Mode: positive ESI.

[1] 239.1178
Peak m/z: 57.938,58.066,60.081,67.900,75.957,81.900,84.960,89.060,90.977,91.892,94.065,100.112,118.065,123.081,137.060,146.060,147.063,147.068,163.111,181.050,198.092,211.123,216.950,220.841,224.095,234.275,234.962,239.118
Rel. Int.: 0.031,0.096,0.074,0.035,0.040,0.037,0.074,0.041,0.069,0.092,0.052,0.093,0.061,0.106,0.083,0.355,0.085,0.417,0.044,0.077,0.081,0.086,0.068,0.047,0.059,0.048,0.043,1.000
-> Ion C15H15N2O+, likely [M+H]+ of C15H14N2O; structure open. A better scan would help confirm this. Eluted at 197 s.
Candidates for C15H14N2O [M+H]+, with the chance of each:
  Semaxanib, Cc1cc(C)c(C=C2C(O)=Nc3ccccc32)[nH]1 (0.11)
  not listed (0.89)
Peak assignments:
  m/z 58.066 C3H8N+
  m/z 94.065 C6H8N+
  m/z 118.065 C8H8N+
  m/z 123.081 C8H11O+
  m/z 146.060 C9H8NO+ (C6H7N lost)
  m/z 147.068 C9H9NO+•
  m/z 198.092 C13H12NO+ (C2H3N lost)
  m/z 211.123 C14H15N2+ (CO lost)
  m/z 224.095 C14H12N2O+•
  m/z 239.118 C15H15N2O+ (precursor)

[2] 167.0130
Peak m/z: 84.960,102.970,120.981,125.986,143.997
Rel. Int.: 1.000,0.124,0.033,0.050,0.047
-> Likely inorganic or metal-containing ion. Eluted at 201 s.

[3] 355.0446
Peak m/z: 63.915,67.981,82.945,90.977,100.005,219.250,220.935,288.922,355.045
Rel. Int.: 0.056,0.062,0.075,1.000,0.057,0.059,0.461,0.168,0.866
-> Likely inorganic or metal-containing ion. Eluted at 205 s.

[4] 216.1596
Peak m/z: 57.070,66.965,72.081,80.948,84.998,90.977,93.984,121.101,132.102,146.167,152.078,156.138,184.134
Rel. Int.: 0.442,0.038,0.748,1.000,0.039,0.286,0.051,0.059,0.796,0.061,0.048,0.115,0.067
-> Ion C11H22NO3+, likely [M+H]+ of C11H21NO3; structure open. Eluted at 206 s.
Peak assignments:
  m/z 57.070 C4H9+
  m/z 72.081 C4H10N+
  m/z 121.101 C9H13+ (C2H9NO3 lost)
  m/z 132.102 C6H14NO2+ (C5H8O lost)
  m/z 156.138 C9H18NO+ (C2H4O2 lost)
  m/z 184.134 C10H18NO2+ (CH4O lost)

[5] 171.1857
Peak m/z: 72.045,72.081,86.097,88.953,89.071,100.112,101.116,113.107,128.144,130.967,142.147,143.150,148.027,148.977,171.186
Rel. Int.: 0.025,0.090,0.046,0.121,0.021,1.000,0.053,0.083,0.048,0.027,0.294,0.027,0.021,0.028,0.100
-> Ion C10H23N2+, likely [M+H]+ of C10H22N2; structure open. Eluted at 207 s.
Candidates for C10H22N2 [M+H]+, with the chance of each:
  N,N,N',N'-tetraethylethene-1,2-diamine, CCN(C=CN(CC)CC)CC (0.17)
  not listed (0.83)
Peak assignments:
  m/z 72.081 C4H10N+ (C6H13N lost)
  m/z 86.097 C5H12N+ (C5H11N lost)
  m/z 100.112 C6H14N+ (C4H9N lost)
  m/z 113.107 C6H13N2+ (C4H10 lost)
  m/z 128.144 C8H18N+ (C2H5N lost)
  m/z 171.186 C10H23N2+ (precursor)

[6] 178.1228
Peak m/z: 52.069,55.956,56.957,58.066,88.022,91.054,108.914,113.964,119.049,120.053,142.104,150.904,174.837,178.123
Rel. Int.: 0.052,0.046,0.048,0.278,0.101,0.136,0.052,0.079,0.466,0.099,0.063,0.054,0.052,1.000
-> The ion is C11H16NO+. A better scan would help confirm this. Eluted at 207 s.
Candidates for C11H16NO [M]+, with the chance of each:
  trimethyl(phenacyl)azanium, C[N+](C)(C)CC(=O)c1ccccc1 (0.30)
  (2-formylphenyl)methyl-trimethylazanium, C[N+](C)(C)Cc1ccccc1C=O (0.21)
  (3-formylphenyl)methyl-trimethylazanium, C[N+](C)(C)Cc1cccc(C=O)c1 (0.08)
  (4-formylphenyl)methyl-trimethylazanium, C[N+](C)(C)Cc1ccc(C=O)cc1 (0.04)
  not listed (0.37)
Peak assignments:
  m/z 58.066 C3H8N+
  m/z 91.054 C7H7+ (C4H9NO lost)
  m/z 119.049 C8H7O+ (C3H9N lost)
  m/z 178.123 C11H16NO+ (precursor)

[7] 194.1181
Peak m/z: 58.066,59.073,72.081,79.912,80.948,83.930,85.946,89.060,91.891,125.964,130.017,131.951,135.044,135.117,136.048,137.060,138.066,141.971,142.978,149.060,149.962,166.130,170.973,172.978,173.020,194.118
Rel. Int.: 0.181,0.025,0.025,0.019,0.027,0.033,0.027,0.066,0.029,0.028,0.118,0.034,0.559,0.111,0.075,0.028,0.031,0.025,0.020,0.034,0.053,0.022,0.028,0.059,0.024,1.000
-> Ion formula probably C11H16NO2+. Eluted at 209 s.
Candidates, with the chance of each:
  (3-carboxyphenyl)methyl-trimethylazanium, C[N+](C)(C)Cc1cccc(C(=O)O)c1 as [M]+ (0.34)
  (4-carboxyphenyl)methyl-trimethylazanium, C[N+](C)(C)Cc1ccc(C(=O)O)cc1 as [M]+ (0.12)
  1,3-Benzodioxolylbutanamine, CCC(N)Cc1ccc2c(c1)OCO2 as [M+H]+ (0.05)
  not listed (0.49)
Peak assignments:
  m/z 58.066 C3H8N+
  m/z 72.081 C4H10N+
  m/z 135.044 C8H7O2+ (C3H9N lost)
  m/z 135.117 C10H15+ (CHNO2 lost)
  m/z 137.060 C8H9O2+ (C3H7N lost)
  m/z 149.060 C9H9O2+ (C2H7N lost)
  m/z 194.118 C11H16NO2+ (precursor)

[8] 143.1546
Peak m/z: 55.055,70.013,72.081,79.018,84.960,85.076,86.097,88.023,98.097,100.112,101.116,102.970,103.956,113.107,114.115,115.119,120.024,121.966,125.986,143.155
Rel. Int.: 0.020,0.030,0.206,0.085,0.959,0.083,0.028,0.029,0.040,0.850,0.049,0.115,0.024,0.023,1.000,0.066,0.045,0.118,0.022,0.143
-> Ion C8H19N2+, likely [M+H]+ of C8H18N2; structure open. Eluted at 210 s.
Peak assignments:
  m/z 72.081 C4H10N+ (C4H9N lost)
  m/z 85.076 C4H9N2+ (C4H10 lost)
  m/z 100.112 C6H14N+ (C2H5N lost)
  m/z 143.155 C8H19N2+ (precursor)

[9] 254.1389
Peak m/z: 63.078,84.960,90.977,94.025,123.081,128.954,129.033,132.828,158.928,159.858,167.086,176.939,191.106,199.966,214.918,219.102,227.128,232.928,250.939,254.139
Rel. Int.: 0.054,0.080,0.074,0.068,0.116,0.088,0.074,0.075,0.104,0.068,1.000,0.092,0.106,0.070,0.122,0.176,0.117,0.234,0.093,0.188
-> Ion formula probably C13H20NO4+. Eluted at 211 s.

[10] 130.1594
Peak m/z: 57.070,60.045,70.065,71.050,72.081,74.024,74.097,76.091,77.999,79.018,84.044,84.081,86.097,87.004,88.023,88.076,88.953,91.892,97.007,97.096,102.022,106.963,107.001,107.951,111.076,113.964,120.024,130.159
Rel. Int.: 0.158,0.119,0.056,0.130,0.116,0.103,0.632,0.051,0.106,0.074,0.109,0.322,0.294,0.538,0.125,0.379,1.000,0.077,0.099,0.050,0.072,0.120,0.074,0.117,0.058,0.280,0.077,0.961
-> Ion formula probably C8H20N+. A better scan would help confirm this. Some main peaks are unassigned, so the spectrum may be mixed. Eluted at 218 s.

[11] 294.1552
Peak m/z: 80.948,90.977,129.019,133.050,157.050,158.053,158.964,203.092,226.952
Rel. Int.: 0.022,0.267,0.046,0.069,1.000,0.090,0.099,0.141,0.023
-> Likely Triethyl citrate, CCOC(=O)CC(O)(CC(=O)OCC)C(=O)OCC (C12H20O7, [M+NH4]+). Eluted at 219 s.
Candidates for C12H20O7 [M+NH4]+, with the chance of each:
  Triethyl citrate, CCOC(=O)CC(O)(CC(=O)OCC)C(=O)OCC (0.89)
  not listed (0.11)
Peak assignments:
  m/z 129.019 C5H5O4+
  m/z 133.050 C5H9O4+
  m/z 157.050 C7H9O4+
  m/z 203.092 C9H15O5+ (C3H9NO2 lost)

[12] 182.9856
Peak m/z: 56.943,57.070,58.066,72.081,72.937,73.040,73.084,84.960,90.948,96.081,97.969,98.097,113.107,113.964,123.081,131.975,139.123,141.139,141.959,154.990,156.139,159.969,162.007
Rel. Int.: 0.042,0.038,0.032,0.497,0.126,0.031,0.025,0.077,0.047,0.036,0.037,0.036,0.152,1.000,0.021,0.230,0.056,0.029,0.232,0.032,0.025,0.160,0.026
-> Likely iron adduct ion: FeC5H7N2O2+. Eluted at 219 s.

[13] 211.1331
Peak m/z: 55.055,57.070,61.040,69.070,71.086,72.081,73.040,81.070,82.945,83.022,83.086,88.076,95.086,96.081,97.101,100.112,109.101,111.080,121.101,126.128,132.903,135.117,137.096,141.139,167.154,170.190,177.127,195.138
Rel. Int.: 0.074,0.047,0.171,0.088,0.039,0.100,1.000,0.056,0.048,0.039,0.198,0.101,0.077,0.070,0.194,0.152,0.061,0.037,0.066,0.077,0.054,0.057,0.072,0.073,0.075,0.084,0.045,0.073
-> The ion is C12H19O3+. A better scan would help confirm this. Some main peaks are unassigned, so the spectrum may be mixed. Eluted at 220 s.

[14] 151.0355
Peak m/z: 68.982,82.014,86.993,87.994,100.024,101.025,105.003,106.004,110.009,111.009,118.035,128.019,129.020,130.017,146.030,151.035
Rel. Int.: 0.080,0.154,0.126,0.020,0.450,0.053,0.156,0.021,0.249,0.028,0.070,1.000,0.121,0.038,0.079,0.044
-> Likely magnesium adduct ion: MgC5H7N2O2+. Eluted at 220 s.

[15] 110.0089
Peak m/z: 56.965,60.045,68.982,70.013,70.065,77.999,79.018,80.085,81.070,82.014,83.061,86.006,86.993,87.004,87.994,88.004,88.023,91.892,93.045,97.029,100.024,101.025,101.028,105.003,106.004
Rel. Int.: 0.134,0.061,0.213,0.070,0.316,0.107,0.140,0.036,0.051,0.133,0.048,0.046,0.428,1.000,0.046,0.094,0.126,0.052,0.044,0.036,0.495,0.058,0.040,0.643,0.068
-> Likely magnesium adduct ion: MgC3H4NO2+. Eluted at 221 s.

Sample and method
Organism or sample type: Homo sapiens
MS platform: Q Exactive
Material: serum
Title: U19 T1000 Serum Untargeted Metabolomics
Tags: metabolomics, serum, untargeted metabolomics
